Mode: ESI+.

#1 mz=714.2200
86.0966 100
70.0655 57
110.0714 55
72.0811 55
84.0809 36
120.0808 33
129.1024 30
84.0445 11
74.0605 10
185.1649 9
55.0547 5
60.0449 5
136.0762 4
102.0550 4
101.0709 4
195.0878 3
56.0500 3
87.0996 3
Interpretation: Low-mass fragments fit 129.1024 C6H13N2O+, 120.0808 C8H10N+, 110.0714 C5H8N3+, 86.0966 C5H12N+, 84.0809 C5H10N+, 84.0445 C4H6NO+, 74.0605 C3H8NO+, 72.0811 C4H10N+, 70.0655 C4H8N+, 55.0547 C4H7+. Possible markers: 120.0808 (phenylalanine immonium), 110.0714 (histidine immonium), 86.0966 (leucine or isoleucine immonium). Ranked ion formulas (unconfirmed): C26H40N3O20+, score 0.25. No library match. RT 4.4 min.

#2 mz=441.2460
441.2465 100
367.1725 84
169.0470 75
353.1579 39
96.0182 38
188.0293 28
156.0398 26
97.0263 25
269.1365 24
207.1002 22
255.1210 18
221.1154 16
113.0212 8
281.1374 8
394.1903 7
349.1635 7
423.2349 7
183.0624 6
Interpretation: Best ion formula, uncertain: C21H38NaO8+. This scan alone may not settle the call. RT 4.4 min.
Peak assignments: 97.0263 C3H6NaO2+; 113.0212 C3H6NaO3+; 169.0470 C6H10NaO4+; 183.0624 C7H12NaO4+; 207.1002 C10H16NaO3+; 221.1154 C11H18NaO3+; 255.1210 C11H20NaO5+; 269.1365 C12H22NaO5+; 281.1374 C13H22NaO5+; 353.1579 C16H26NaO7+ loss of C5H12O; 367.1725 C17H28NaO7+ loss of C4H10O; 423.2349 C21H36NaO7+ loss of H2O; 441.2465 precursor

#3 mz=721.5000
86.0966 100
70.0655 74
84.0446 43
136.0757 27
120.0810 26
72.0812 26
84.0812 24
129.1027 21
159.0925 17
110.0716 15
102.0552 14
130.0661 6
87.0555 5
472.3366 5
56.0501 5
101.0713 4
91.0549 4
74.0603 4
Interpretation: Low-mass fragments fit 136.0757 C8H10NO+, 129.1027 C6H13N2O+, 120.0810 C8H10N+, 110.0716 C5H8N3+, 102.0552 C4H8NO2+, 86.0966 C5H12N+, 84.0812 C5H10N+, 84.0446 C4H6NO+, 72.0812 C4H10N+, 70.0655 C4H8N+. Possible markers: 136.0757 (tyrosine immonium), 120.0810 (phenylalanine immonium), 86.0966 (leucine or isoleucine immonium). No formula scored well. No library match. RT 5.0 min.

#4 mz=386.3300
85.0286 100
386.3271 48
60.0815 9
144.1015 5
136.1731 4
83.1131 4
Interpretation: Low-mass fragments fit 85.0286 C4H5O2+, 60.0815 C3H10N+. Possible markers: 85.0286 (the acylcarnitine marker). No formula scored well. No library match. RT 6.4 min.

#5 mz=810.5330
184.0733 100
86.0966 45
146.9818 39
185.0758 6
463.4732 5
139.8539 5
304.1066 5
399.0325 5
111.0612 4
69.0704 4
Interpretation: C44H77NO10P+; most likely C44H76NO10P as [M+H]+. No structure assigned. Class: Glycerophospholipids. RT 7.7 min.
Chance of each structure: CCCCCCCCCCCCCCCC(=O)OCC(COP(=O)([O-])OCC[N+](C)(C)C)OC(=O)CCCC=CCC1C=CC(=O)C1=CC1OC1CCCCC as [M+H]+ 0.04; CCCCCC=CC=CC(=O)CCCCCCCC(=O)OC(COC(=O)CCCCCCCCc1oc(CCC)c(C)c1C)COP(=O)(O)OCC[N+](C)(C)C as [M+H]+ 0.03; CCC=CCC(O)C=CC=CCCCCCCCC(=O)OC(COC(=O)CCCCCCCCc1oc(CCC)c(C)c1C)COP(=O)(O)OCC[N+](C)(C)C as [M+H]+ 0.03; CCC=CCC(O)C=CC=CCCCCCCCC(=O)OCC(COP(=O)(O)OCC[N+](C)(C)C)OC(=O)CCCCCCCCc1oc(CCC)c(C)c1C as [M+H]+ 0.03; none of these 0.87
Peak assignments: 86.0966 C5H12N+; 184.0733 C5H15NO4P+

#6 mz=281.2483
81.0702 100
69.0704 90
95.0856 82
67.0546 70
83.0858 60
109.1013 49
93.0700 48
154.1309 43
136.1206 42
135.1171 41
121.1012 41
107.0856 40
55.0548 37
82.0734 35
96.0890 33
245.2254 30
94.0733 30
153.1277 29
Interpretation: Best ion formula, uncertain: C18H33O2+. Another ion of the same compound would help confirm this. RT 7.9 min.
Peak assignments: 55.0548 C4H7+; 67.0546 C5H7+; 69.0704 C5H9+; 81.0702 C6H9+; 83.0858 C6H11+; 93.0700 C7H9+; 95.0856 C7H11+; 107.0856 C8H11+; 109.1013 C8H13+; 121.1012 C9H13+; 135.1171 C10H15+; 153.1277 C10H17O+

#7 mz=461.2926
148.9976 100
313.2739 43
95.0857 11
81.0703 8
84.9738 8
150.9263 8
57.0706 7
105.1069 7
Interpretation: Low-mass fragments fit 95.0857 C7H11+, 81.0703 C6H9+, 57.0706 C4H9+. No formula scored well. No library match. RT 7.9 min.

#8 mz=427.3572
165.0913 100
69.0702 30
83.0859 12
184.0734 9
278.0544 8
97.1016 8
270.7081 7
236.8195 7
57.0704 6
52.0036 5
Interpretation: C29H47O2+; most likely C29H46O2 as [M+H]+. No structure assigned. RT 8.1 min.
Chance of each structure for C29H46O2 [M+H]+: CC(C)=CCCC(C)=CCCC(C)CCCC1(C)CCc2c(C)c(O)c(C)c(C)c2O1 0.41; CC(C)=CCCC(C)=CCCC(C)=CCCC(C)CCc1c(C)c(O)c(C)c(C)c1O 0.06; none of these 0.53
Peak assignments: 57.0704 C4H9+; 69.0702 C5H9+; 83.0859 C6H11+; 97.1016 C7H13+; 165.0913 C10H13O2+

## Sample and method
Species: Mus musculus
MS platform: Q Exactive
Method: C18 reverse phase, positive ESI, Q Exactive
Material: uterine cervix
Extract: methanol-water (1:1)
Sex: female
Study: ABX 3D Mouse Plates 17-21
Repository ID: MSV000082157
